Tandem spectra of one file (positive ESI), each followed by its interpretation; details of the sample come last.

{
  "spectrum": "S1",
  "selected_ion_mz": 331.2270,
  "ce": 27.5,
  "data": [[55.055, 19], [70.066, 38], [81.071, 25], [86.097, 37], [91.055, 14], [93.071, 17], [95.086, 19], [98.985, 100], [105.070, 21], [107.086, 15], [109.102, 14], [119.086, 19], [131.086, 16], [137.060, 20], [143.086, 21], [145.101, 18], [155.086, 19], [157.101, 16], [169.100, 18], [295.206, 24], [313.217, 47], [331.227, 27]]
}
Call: Losses from the precursor: H2O to 313.217, 2 H2O to 295.206. Small ions: 157.101 C12H13+, 155.086 C12H11+, 145.101 C11H13+, 143.086 C11H11+, 131.086 C10H11+, 119.086 C9H11+, 109.102 C8H13+, 107.086 C8H11+, 105.070 C8H9+, 95.086 C7H11+, 93.071 C7H9+, 91.055 C7H7+, 86.097 C5H12N+, 81.071 C6H9+. Often a marker: 86.097 (leucine or isoleucine immonium); isomers are possible.

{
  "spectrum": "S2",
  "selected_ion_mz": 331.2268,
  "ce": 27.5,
  "data": [[79.055, 13, "C6H7+"], [81.071, 12, "C6H9+"], [91.055, 24, "C7H7+"], [93.070, 16, "C7H9+"], [98.985, 100], [105.070, 18, "C8H9+"], [107.086, 11, "C8H11+"], [109.102, 11, "C8H13+"], [119.086, 47, "C9H11+"], [121.101, 16, "C9H13+"], [131.086, 14, "C10H11+"], [133.101, 15, "C10H13+"], [143.086, 15, "C11H11+"], [145.101, 17, "C11H13+"], [157.101, 11, "C12H13+"], [180.066, 22], [265.195, 30, "C20H25+"], [283.205, 25, "C20H27O+"], [295.205, 21], [313.116, 12], [313.216, 23], [331.227, 15, "precursor"]]
}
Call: The ion is C21H31O3+.

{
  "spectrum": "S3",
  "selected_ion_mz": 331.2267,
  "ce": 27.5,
  "data": [[67.055, 16, "C5H7+"], [81.071, 13, "C6H9+"], [91.055, 15, "C7H7+"], [93.070, 18, "C7H9+"], [95.086, 11, "C7H11+"], [98.985, 100], [105.070, 26, "C8H9+"], [107.086, 11, "C8H11+"], [109.102, 19, "C8H13+"], [117.070, 10, "C9H9+"], [119.086, 15, "C9H11+"], [131.086, 14, "C10H11+"], [133.101, 10, "C10H13+"], [143.086, 13, "C11H11+"], [145.101, 33, "C11H13+"], [157.102, 18, "C12H13+"], [159.117, 13, "C12H15+"], [241.195, 10, "C18H25+"], [283.206, 76, "C20H27O+"], [295.205, 13], [313.216, 21], [331.228, 16, "precursor"]]
}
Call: The ion is C21H31O3+.

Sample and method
Study organism: Melia azedarach
Acquired on: Q Exactive
Dataset: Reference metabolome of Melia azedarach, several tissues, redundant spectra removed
